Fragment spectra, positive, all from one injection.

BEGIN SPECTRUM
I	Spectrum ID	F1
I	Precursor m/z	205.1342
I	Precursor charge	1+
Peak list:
	MZ = 70.0655, abundance = 0.13, id = C4H8N+
	MZ = 72.0812, abundance = 0.15, id = C4H10N+
	MZ = 82.0654, abundance = 0.10, id = C5H8N+
	MZ = 84.9599, abundance = 0.24
	MZ = 91.0545, abundance = 0.09, id = C7H7+
	MZ = 94.0654, abundance = 0.18, id = C6H8N+
	MZ = 105.0701, abundance = 0.10, id = C8H9+
	MZ = 108.0811, abundance = 0.11, id = C7H10N+
	MZ = 109.0763, abundance = 0.85, id = C6H9N2+
	MZ = 122.0966, abundance = 0.09, id = C8H12N+
	MZ = 125.9866, abundance = 0.15
	MZ = 133.1017, abundance = 0.41, id = C10H13+
	MZ = 134.0968, abundance = 0.15, id = C9H12N+
	MZ = 148.1125, abundance = 0.13, id = C10H14N+
	MZ = 151.0871, abundance = 0.08, id = C8H11N2O+
	MZ = 162.0920, abundance = 0.09, id = C10H12NO+
	MZ = 162.1275, abundance = 0.11, id = C11H16N+
	MZ = 164.1438, abundance = 0.13
	MZ = 179.1548, abundance = 0.11
	MZ = 188.1075, abundance = 0.08, id = C12H14NO+
	MZ = 190.1226, abundance = 0.25
	MZ = 190.1595, abundance = 1.00
END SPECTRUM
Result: Best ion formula, uncertain: C12H17N2O+. A better scan would help confirm this. Retention time: 3.4 min.

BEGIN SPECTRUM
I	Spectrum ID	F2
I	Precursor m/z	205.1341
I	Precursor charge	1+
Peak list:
	MZ = 81.0704, abundance = 0.04, id = C6H9+
	MZ = 94.0654, abundance = 0.05, id = C6H8N+
	MZ = 108.0809, abundance = 0.08, id = C7H10N+
	MZ = 109.0652, abundance = 0.14, id = C7H9O+
	MZ = 110.0603, abundance = 0.03, id = C6H8NO+
	MZ = 120.0811, abundance = 0.03, id = C8H10N+
	MZ = 122.0968, abundance = 0.04, id = C8H12N+
	MZ = 123.0808, abundance = 0.04, id = C8H11O+
	MZ = 133.1019, abundance = 0.06, id = C10H13+
	MZ = 138.0921, abundance = 0.05, id = C8H12NO+
	MZ = 141.0912, abundance = 0.04
	MZ = 146.0966, abundance = 0.04, id = C10H12N+
	MZ = 149.0712, abundance = 0.03, id = C8H9N2O+
	MZ = 160.1125, abundance = 0.05, id = C11H14N+
	MZ = 162.1282, abundance = 0.04, id = C11H16N+
	MZ = 163.0867, abundance = 0.04, id = C9H11N2O+
	MZ = 169.0867, abundance = 0.08
	MZ = 174.0921, abundance = 0.05, id = C11H12NO+
	MZ = 177.1395, abundance = 0.06, id = C11H17N2+
	MZ = 178.1236, abundance = 0.03, id = C11H16NO+
	MZ = 188.1079, abundance = 0.07, id = C12H14NO+
	MZ = 205.1343, abundance = 1.00, id = precursor
END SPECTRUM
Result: Ion C12H17N2O+, likely [M+H]+ of C12H16N2O; structure open. Retention time: 3.4 min.

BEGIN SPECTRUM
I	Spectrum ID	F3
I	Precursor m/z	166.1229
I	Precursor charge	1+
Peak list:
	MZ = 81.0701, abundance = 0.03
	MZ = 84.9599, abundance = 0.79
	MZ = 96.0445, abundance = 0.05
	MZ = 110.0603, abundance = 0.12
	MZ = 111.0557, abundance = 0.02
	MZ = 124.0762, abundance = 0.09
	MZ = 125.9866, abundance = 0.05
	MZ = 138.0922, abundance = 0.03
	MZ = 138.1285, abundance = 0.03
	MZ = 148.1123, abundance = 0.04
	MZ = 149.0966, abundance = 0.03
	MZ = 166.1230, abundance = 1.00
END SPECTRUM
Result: Best ion formula, uncertain: C10H16NO+. Retention time: 3.5 min.

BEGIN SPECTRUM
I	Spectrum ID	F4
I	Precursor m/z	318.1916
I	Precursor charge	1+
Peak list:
	MZ = 59.0496, abundance = 0.15, id = C3H7O+
	MZ = 95.0859, abundance = 0.17, id = C7H11+
	MZ = 97.0650, abundance = 1.00, id = C6H9O+
	MZ = 99.0443, abundance = 0.52, id = C5H7O2+
	MZ = 99.0806, abundance = 0.07, id = C6H11O+
	MZ = 101.0599, abundance = 0.52, id = C5H9O2+
	MZ = 109.0648, abundance = 0.14, id = C7H9O+
	MZ = 109.1013, abundance = 0.15, id = C8H13+
	MZ = 111.0807, abundance = 0.07, id = C7H11O+
	MZ = 113.0599, abundance = 0.14, id = C6H9O2+
	MZ = 113.0964, abundance = 0.07, id = C7H13O+
	MZ = 115.0759, abundance = 0.53, id = C6H11O2+
	MZ = 119.0861, abundance = 0.07, id = C9H11+
	MZ = 120.0809, abundance = 0.10
	MZ = 123.0809, abundance = 0.29, id = C8H11O+
	MZ = 125.0602, abundance = 0.09, id = C7H9O2+
	MZ = 131.0493, abundance = 0.05, id = C9H7O+
	MZ = 137.0968, abundance = 0.15, id = C9H13O+
	MZ = 177.1293, abundance = 0.06
	MZ = 200.9438, abundance = 0.06
	MZ = 219.1336, abundance = 0.06
	MZ = 297.3548, abundance = 0.05
END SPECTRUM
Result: Ion C15H28NO6+, likely [M+NH4]+ of C15H24O6; structure open. Retention time: 3.5 min.
Candidates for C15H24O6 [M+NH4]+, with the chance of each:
- CC=COC1C(C2COC(C)(C)O2)OC2OC(C)(C)OC21 (0.11)
- something else (0.89)

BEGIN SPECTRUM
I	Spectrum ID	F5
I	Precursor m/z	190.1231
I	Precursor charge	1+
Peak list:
	MZ = 72.0811, abundance = 0.14, id = C4H10N+
	MZ = 91.0543, abundance = 0.06, id = C7H7+
	MZ = 94.0652, abundance = 0.03, id = C6H8N+
	MZ = 98.0966, abundance = 0.04, id = C6H12N+
	MZ = 105.9632, abundance = 0.07
	MZ = 116.9111, abundance = 0.03
	MZ = 125.9413, abundance = 0.03
	MZ = 131.0497, abundance = 0.03, id = C9H7O+
	MZ = 146.0964, abundance = 0.05, id = C10H12N+
	MZ = 148.1129, abundance = 0.03, id = C10H14N+
	MZ = 149.0711, abundance = 0.04
	MZ = 149.1075, abundance = 0.05
	MZ = 151.9780, abundance = 0.03
	MZ = 163.1236, abundance = 0.04
	MZ = 190.1230, abundance = 1.00, id = precursor
END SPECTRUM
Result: Best ion formula, uncertain: C12H16NO+. Retention time: 3.5 min.

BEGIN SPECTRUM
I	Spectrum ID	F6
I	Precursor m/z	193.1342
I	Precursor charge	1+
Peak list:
	MZ = 89.0599, abundance = 0.61
	MZ = 93.0703, abundance = 0.27, id = C7H9+
	MZ = 95.0855, abundance = 0.38, id = C7H11+
	MZ = 96.0810, abundance = 0.28, id = C6H10N+
	MZ = 107.0858, abundance = 0.59, id = C8H11+
	MZ = 109.1015, abundance = 0.33, id = C8H13+
	MZ = 111.0810, abundance = 0.31, id = C7H11O+
	MZ = 111.0919, abundance = 0.44, id = C6H11N2+
	MZ = 124.0759, abundance = 0.27, id = C7H10NO+
	MZ = 135.0438, abundance = 0.28
	MZ = 135.1171, abundance = 0.54, id = C10H15+
	MZ = 137.0603, abundance = 0.29
	MZ = 137.0967, abundance = 1.00, id = C9H13O+
	MZ = 138.1281, abundance = 0.40, id = C9H16N+
	MZ = 150.1280, abundance = 0.44, id = C10H16N+
	MZ = 153.0912, abundance = 0.38
	MZ = 153.1023, abundance = 0.33, id = C8H13N2O+
	MZ = 159.1174, abundance = 0.28
	MZ = 164.1075, abundance = 0.35, id = C10H14NO+
	MZ = 176.1072, abundance = 0.33, id = C11H14NO+
	MZ = 178.0873, abundance = 0.26
	MZ = 178.1229, abundance = 0.99
END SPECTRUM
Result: Best ion formula, uncertain: C11H17N2O+. A better scan would help confirm this. Retention time: 3.5 min.

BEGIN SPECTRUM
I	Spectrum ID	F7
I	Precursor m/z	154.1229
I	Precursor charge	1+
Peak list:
	MZ = 52.9491, abundance = 0.02
	MZ = 69.0703, abundance = 0.11, id = C5H9+
	MZ = 69.8781, abundance = 0.03
	MZ = 84.0807, abundance = 0.03, id = C5H10N+
	MZ = 86.0601, abundance = 0.12, id = C4H8NO+
	MZ = 95.0858, abundance = 0.09, id = C7H11+
	MZ = 98.0602, abundance = 0.68, id = C5H8NO+
	MZ = 109.1014, abundance = 0.05, id = C8H13+
	MZ = 111.0801, abundance = 0.04, id = C7H11O+
	MZ = 112.0759, abundance = 0.09, id = C6H10NO+
	MZ = 112.1125, abundance = 0.04, id = C7H14N+
	MZ = 114.9342, abundance = 0.03
	MZ = 150.9114, abundance = 0.03
	MZ = 154.1230, abundance = 1.00, id = precursor
END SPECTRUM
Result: Ion C9H16NO+, likely [M+H]+ of C9H15NO; structure open. Retention time: 3.5 min.

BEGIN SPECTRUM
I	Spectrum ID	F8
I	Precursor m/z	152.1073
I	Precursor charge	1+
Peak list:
	MZ = 58.0656, abundance = 0.06, id = C3H8N+
	MZ = 59.0734, abundance = 0.06
	MZ = 81.0339, abundance = 0.07, id = C5H5O+
	MZ = 86.9927, abundance = 0.02
	MZ = 89.0599, abundance = 0.02
	MZ = 93.0701, abundance = 0.05, id = C7H9+
	MZ = 96.0445, abundance = 0.06, id = C5H6NO+
	MZ = 100.0245, abundance = 0.04
	MZ = 109.0652, abundance = 0.04, id = C7H9O+
	MZ = 109.1015, abundance = 0.02, id = C8H13+
	MZ = 110.0089, abundance = 0.06
	MZ = 110.0601, abundance = 0.06, id = C6H8NO+
	MZ = 110.0965, abundance = 0.03, id = C7H12N+
	MZ = 111.0806, abundance = 0.03, id = C7H11O+
	MZ = 123.0683, abundance = 0.05, id = C7H9NO+•
	MZ = 124.0760, abundance = 0.07, id = C7H10NO+
	MZ = 124.1121, abundance = 0.05, id = C8H14N+
	MZ = 128.0194, abundance = 0.09
	MZ = 129.0208, abundance = 0.05
	MZ = 130.0163, abundance = 0.03
	MZ = 137.0837, abundance = 0.03, id = C8H11NO+•
	MZ = 152.1073, abundance = 1.00, id = precursor
END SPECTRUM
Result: Composition C9H14NO+; not identified further. Retention time: 3.5 min.

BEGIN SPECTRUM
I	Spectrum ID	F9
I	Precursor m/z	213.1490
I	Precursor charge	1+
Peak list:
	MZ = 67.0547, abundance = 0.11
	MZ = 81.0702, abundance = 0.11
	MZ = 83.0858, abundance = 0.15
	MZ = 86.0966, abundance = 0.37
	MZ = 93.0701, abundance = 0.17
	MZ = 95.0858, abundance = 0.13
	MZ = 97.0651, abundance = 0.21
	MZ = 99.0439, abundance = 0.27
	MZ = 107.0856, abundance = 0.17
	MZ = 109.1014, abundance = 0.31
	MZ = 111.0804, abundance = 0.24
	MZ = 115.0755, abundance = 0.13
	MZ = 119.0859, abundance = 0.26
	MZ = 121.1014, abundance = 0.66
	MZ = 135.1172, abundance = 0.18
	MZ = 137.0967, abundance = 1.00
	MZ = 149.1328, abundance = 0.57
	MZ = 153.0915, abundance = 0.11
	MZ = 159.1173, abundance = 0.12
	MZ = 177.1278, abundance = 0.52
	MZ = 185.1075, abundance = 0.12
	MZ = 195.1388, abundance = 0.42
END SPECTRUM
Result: Precursor loses H2O to 195.1388, 2 H2O to 177.1278, 3 H2O to 159.1173, CH2O2 + H2O to 149.1328. Fragments with one fitting formula: 153.0915 C9H13O2+, 149.1328 C11H17+, 137.0967 C9H13O+, 135.1172 C10H15+, 121.1014 C9H13+, 115.0755 C6H11O2+, 111.0804 C7H11O+, 109.1014 C8H13+, 107.0856 C8H11+, 99.0439 C5H7O2+, 97.0651 C6H9O+, 95.0858 C7H11+, 93.0701 C7H9+, 83.0858 C6H11+, 81.0702 C6H9+, 67.0547 C5H7+. No formula scored well. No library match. Retention time: 3.6 min.

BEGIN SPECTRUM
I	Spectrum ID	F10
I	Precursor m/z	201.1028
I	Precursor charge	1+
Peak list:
	MZ = 56.0501, abundance = 0.23, id = C3H6N+
	MZ = 80.0499, abundance = 0.10, id = C5H6N+
	MZ = 81.0701, abundance = 0.14, id = C6H9+
	MZ = 96.0447, abundance = 0.31, id = C5H6NO+
	MZ = 105.0700, abundance = 0.15, id = C8H9+
	MZ = 108.0820, abundance = 0.11, id = C7H10N+
	MZ = 109.0651, abundance = 1.00, id = C7H9O+
	MZ = 122.0604, abundance = 0.18, id = C7H8NO+
	MZ = 123.0808, abundance = 0.30, id = C8H11O+
	MZ = 127.0761, abundance = 0.14
	MZ = 136.0763, abundance = 0.43, id = C8H10NO+
	MZ = 141.0917, abundance = 0.16
	MZ = 158.0970, abundance = 0.38, id = C11H12N+
	MZ = 159.0929, abundance = 0.12, id = C10H11N2+
	MZ = 160.1124, abundance = 0.31
	MZ = 161.0712, abundance = 0.21, id = C9H9N2O+
	MZ = 169.0860, abundance = 0.61
	MZ = 171.8399, abundance = 0.10
	MZ = 175.1244, abundance = 0.30
	MZ = 176.1076, abundance = 0.14
	MZ = 186.0912, abundance = 0.19
END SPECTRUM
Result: Ion C12H13N2O+, likely [M+H]+ of C12H12N2O; structure open. A better scan would help confirm this. Retention time: 3.7 min.

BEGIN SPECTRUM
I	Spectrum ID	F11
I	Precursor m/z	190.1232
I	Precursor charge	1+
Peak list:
	MZ = 69.0340, abundance = 0.03, id = C4H5O+
	MZ = 91.0544, abundance = 0.09, id = C7H7+
	MZ = 105.0702, abundance = 0.04, id = C8H9+
	MZ = 117.0700, abundance = 0.04, id = C9H9+
	MZ = 122.0965, abundance = 0.02, id = C8H12N+
	MZ = 131.0490, abundance = 0.02, id = C9H7O+
	MZ = 131.0855, abundance = 0.04, id = C10H11+
	MZ = 139.8216, abundance = 0.02
	MZ = 148.0753, abundance = 0.04, id = C9H10NO+
	MZ = 161.0713, abundance = 0.02
	MZ = 161.0834, abundance = 0.02, id = C10H11NO+•
	MZ = 190.1230, abundance = 1.00, id = precursor
END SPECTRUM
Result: Ion C12H16NO+, likely [M+H]+ of C12H15NO; structure open. Retention time: 3.7 min.

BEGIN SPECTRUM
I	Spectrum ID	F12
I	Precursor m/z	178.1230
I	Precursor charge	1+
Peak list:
	MZ = 52.9088, abundance = 0.04
	MZ = 81.0701, abundance = 0.03
	MZ = 82.0653, abundance = 0.04, id = C5H8N+
	MZ = 83.9059, abundance = 0.04
	MZ = 93.0696, abundance = 0.04
	MZ = 95.0854, abundance = 0.03
	MZ = 109.1014, abundance = 0.03
	MZ = 110.0601, abundance = 0.05, id = C6H8NO+
	MZ = 111.9684, abundance = 0.07
	MZ = 121.1011, abundance = 0.13, id = C9H13+
	MZ = 123.0443, abundance = 0.05
	MZ = 123.0807, abundance = 1.00, id = C8H11O+
	MZ = 124.0761, abundance = 0.16, id = C7H10NO+
	MZ = 135.1164, abundance = 0.04
	MZ = 136.1119, abundance = 0.07, id = C9H14N+
	MZ = 138.0916, abundance = 0.10, id = C8H12NO+
END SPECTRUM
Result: Ion C11H16NO+, likely [M+H]+ of C11H15NO; structure open. Retention time: 3.7 min.

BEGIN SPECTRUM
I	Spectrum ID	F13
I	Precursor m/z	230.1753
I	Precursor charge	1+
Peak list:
	MZ = 57.0340, abundance = 0.14, id = C3H5O+
	MZ = 59.0497, abundance = 0.17, id = C3H7O+
	MZ = 70.0656, abundance = 0.14
	MZ = 95.0857, abundance = 0.42, id = C7H11+
	MZ = 97.0650, abundance = 0.95, id = C6H9O+
	MZ = 99.0443, abundance = 0.30, id = C5H7O2+
	MZ = 101.0600, abundance = 0.24, id = C5H9O2+
	MZ = 105.0700, abundance = 0.14, id = C8H9+
	MZ = 109.1012, abundance = 0.25, id = C8H13+
	MZ = 119.0863, abundance = 0.12, id = C9H11+
	MZ = 121.1014, abundance = 0.23, id = C9H13+
	MZ = 122.1050, abundance = 0.22
	MZ = 123.0806, abundance = 0.18, id = C8H11O+
	MZ = 137.0969, abundance = 0.36, id = C9H13O+
	MZ = 138.1003, abundance = 0.29
	MZ = 150.1363, abundance = 0.25
	MZ = 155.1070, abundance = 0.24, id = C9H15O2+
	MZ = 178.1311, abundance = 0.47
	MZ = 190.1230, abundance = 0.13
	MZ = 195.1382, abundance = 0.11, id = C12H19O2+
	MZ = 196.1422, abundance = 1.00
	MZ = 214.1230, abundance = 0.35
END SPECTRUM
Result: Ion C12H24NO3+, likely [M+NH4]+ of C12H20O3; structure open. Retention time: 3.7 min.

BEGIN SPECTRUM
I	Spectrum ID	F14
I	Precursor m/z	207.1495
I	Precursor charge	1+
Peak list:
	MZ = 73.0289, abundance = 0.02
	MZ = 80.0496, abundance = 0.02, id = C5H6N+
	MZ = 82.0655, abundance = 0.02, id = C5H8N+
	MZ = 84.9600, abundance = 0.11
	MZ = 94.0288, abundance = 0.02, id = C5H4NO+
	MZ = 105.0701, abundance = 0.03, id = C8H9+
	MZ = 106.0658, abundance = 0.02, id = C7H8N+
	MZ = 107.0858, abundance = 0.02, id = C8H11+
	MZ = 111.0443, abundance = 0.03
	MZ = 122.0968, abundance = 0.02, id = C8H12N+
	MZ = 125.9865, abundance = 0.04
	MZ = 133.1017, abundance = 0.02, id = C10H13+
	MZ = 134.0970, abundance = 0.02, id = C9H12N+
	MZ = 137.0717, abundance = 0.02, id = C7H9N2O+
	MZ = 148.1122, abundance = 0.03, id = C10H14N+
	MZ = 151.0866, abundance = 0.07, id = C8H11N2O+
	MZ = 162.1279, abundance = 0.04, id = C11H16N+
	MZ = 164.1432, abundance = 0.02, id = C11H18N+
	MZ = 176.1074, abundance = 0.04, id = C11H14NO+
	MZ = 180.1396, abundance = 0.02, id = C11H18NO+
	MZ = 190.1231, abundance = 0.06, id = C12H16NO+
	MZ = 207.1497, abundance = 1.00, id = precursor
END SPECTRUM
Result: Best ion formula, uncertain: C12H19N2O+. Retention time: 3.7 min.

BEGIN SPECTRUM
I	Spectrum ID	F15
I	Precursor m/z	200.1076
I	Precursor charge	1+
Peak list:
	MZ = 91.0545, abundance = 0.15, id = C7H7+
	MZ = 94.0292, abundance = 0.07, id = C5H4NO+
	MZ = 94.9764, abundance = 0.07
	MZ = 98.0603, abundance = 0.15, id = C5H8NO+
	MZ = 105.0703, abundance = 1.00, id = C8H9+
	MZ = 108.0449, abundance = 0.38, id = C6H6NO+
	MZ = 111.0682, abundance = 0.19
	MZ = 122.0602, abundance = 0.08, id = C7H8NO+
	MZ = 123.0549, abundance = 0.08
	MZ = 128.1438, abundance = 0.09
	MZ = 143.0861, abundance = 0.07, id = C11H11+
	MZ = 160.0754, abundance = 0.08, id = C10H10NO+
	MZ = 160.1129, abundance = 0.12
	MZ = 174.1281, abundance = 0.25
	MZ = 184.0758, abundance = 0.09, id = C12H10NO+
	MZ = 190.0169, abundance = 0.07
END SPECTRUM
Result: Best ion formula, uncertain: C13H14NO+. Retention time: 3.7 min.

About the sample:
Organism or sample type: Homo sapiens
Instrument: Q Exactive
Study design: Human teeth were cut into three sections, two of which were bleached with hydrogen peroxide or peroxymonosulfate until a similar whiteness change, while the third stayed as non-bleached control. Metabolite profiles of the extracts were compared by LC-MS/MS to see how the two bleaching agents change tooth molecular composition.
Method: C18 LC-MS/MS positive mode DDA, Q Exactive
Treatment: hydrogen peroxide bleaching
Material: tooth crown (enamel and dentin)
Project: phase 3 300 human teeth samples
Tags: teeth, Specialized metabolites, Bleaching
